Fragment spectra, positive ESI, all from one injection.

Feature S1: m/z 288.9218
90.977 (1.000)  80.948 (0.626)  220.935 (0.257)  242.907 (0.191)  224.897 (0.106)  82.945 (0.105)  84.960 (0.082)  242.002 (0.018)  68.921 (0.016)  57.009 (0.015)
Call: Reads as inorganic or metal-containing ion. Eluted at 0.7 min.

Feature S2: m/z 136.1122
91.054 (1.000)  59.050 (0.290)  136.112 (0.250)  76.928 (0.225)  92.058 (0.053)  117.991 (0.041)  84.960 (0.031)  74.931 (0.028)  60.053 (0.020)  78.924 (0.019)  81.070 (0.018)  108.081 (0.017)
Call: Composition C9H14N+; not identified further. A better scan would help confirm this. Eluted at 0.6 min.
Peak assignments: 91.054 C7H7+; 136.112 precursor

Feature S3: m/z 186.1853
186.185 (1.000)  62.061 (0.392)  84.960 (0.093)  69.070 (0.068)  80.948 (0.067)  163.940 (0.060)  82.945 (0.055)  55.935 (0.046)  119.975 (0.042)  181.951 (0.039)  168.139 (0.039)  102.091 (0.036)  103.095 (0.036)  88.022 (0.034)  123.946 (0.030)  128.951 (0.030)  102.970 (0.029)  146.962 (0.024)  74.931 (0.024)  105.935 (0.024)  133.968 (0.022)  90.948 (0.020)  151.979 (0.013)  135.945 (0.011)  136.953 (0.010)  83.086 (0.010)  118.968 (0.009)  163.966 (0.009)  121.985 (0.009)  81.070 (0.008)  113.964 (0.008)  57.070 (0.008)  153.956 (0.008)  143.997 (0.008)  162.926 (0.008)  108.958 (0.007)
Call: Likely formula C11H23NO ([M+H]+, ion C11H24NO+). Eluted at 0.7 min.
Peak assignments: 62.061 C2H8NO+; 69.070 C5H9+; 102.091 C5H12NO+; 186.185 precursor

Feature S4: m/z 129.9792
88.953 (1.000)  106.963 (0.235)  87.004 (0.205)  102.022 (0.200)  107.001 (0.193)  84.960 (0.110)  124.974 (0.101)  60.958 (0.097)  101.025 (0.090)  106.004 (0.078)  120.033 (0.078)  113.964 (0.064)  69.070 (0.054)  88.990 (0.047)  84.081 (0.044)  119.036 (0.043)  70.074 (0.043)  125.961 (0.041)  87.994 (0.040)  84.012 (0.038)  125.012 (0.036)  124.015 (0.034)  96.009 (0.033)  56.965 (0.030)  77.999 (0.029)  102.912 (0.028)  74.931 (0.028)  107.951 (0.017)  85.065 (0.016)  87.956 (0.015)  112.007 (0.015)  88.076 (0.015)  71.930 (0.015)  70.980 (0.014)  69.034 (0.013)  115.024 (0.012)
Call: Probably not a sample metabolite as such: nickel adduct ion, NiC3H6NO+. A better scan would help confirm this. Eluted at 0.6 min.

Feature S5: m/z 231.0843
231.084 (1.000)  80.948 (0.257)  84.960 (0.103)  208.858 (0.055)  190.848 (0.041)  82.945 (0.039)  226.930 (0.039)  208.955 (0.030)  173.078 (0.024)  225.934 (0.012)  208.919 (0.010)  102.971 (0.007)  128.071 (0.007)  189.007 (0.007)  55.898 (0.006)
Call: Composition C8H16NaO6+; not identified further. Another ion of the same compound would help confirm this. Eluted at 0.6 min.

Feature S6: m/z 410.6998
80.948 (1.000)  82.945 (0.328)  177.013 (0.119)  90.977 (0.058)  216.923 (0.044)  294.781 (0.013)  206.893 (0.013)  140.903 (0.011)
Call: Reads as inorganic or metal-containing ion. Eluted at 0.7 min.

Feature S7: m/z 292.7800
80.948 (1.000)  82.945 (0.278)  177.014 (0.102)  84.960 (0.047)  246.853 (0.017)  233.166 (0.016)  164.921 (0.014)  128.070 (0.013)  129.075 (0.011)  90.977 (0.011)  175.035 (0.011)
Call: Reads as inorganic or metal-containing ion. Eluted at 0.7 min.

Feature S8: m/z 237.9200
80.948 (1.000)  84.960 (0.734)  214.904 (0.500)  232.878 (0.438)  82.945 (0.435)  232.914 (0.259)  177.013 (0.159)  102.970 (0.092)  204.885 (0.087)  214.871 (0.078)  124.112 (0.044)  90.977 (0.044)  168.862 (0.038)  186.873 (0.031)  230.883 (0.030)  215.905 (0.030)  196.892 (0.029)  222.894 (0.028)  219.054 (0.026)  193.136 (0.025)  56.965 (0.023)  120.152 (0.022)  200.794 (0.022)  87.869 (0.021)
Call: Reads as inorganic or metal-containing ion. Eluted at 0.6 min.

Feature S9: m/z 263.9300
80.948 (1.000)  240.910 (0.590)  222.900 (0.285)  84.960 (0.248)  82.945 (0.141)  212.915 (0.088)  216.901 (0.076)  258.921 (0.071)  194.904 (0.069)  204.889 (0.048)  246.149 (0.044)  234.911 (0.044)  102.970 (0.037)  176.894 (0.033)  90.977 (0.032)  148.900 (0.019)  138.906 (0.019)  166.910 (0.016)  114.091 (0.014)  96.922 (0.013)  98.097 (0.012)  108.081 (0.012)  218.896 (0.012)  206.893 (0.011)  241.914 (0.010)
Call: Reads as inorganic or metal-containing ion. Eluted at 0.6 min.

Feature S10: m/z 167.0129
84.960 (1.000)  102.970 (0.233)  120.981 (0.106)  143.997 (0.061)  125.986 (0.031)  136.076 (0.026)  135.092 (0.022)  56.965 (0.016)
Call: Reads as inorganic or metal-containing ion. Eluted at 0.6 min.

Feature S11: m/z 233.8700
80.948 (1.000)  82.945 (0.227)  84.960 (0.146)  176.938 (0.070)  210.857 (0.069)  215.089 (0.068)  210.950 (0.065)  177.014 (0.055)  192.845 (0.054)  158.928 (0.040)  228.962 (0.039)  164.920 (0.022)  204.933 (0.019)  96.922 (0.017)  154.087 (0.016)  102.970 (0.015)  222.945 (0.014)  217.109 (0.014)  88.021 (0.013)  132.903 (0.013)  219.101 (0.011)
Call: Reads as inorganic or metal-containing ion. Eluted at 0.6 min.

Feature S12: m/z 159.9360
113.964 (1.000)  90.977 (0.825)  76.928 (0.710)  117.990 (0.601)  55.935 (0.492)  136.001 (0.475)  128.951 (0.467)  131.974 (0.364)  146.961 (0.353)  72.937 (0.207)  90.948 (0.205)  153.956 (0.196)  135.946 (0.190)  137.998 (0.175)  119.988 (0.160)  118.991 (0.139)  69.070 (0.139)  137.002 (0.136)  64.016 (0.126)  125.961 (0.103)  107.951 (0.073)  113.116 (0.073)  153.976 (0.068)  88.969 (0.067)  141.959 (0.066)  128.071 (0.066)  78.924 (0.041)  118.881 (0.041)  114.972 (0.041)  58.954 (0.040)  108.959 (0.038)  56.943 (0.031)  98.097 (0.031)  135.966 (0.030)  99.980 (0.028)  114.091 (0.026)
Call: Reads as inorganic or metal-containing ion. Eluted at 0.6 min.

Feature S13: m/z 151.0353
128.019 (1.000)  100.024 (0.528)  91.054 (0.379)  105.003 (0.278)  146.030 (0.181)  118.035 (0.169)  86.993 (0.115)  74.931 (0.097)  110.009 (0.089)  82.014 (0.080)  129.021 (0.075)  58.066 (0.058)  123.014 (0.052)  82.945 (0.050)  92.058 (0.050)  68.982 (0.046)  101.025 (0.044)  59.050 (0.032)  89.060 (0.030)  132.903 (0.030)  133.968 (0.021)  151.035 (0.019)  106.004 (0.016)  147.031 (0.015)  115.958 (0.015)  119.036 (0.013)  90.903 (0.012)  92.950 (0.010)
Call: Probably not a sample metabolite as such: magnesium adduct ion, MgC5H7N2O2+. Eluted at 0.6 min.

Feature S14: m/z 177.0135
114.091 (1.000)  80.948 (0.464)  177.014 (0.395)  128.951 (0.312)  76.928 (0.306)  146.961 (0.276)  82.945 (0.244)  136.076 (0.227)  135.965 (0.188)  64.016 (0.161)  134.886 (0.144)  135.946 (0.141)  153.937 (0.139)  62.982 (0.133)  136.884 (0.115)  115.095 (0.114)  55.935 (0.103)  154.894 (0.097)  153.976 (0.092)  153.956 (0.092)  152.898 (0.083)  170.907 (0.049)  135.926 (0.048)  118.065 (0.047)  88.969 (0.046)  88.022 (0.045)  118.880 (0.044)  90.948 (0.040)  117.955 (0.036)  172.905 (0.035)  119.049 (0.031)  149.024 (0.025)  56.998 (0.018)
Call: Reads as inorganic or metal-containing ion. Eluted at 0.6 min.

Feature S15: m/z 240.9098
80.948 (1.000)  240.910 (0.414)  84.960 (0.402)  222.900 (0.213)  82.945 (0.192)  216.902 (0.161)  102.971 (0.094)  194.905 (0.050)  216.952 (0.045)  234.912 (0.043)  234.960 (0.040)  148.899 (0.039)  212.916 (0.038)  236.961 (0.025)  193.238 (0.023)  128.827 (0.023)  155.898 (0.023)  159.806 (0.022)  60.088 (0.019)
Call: Reads as inorganic or metal-containing ion. Eluted at 0.6 min.

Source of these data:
Source given for the study: environmental samples
Mass spectrometer: Q Exactive
Preparation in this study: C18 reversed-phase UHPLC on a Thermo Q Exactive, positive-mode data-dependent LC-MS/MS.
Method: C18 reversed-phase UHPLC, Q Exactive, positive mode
Dataset: EMP 500 Metabolomics
Tags: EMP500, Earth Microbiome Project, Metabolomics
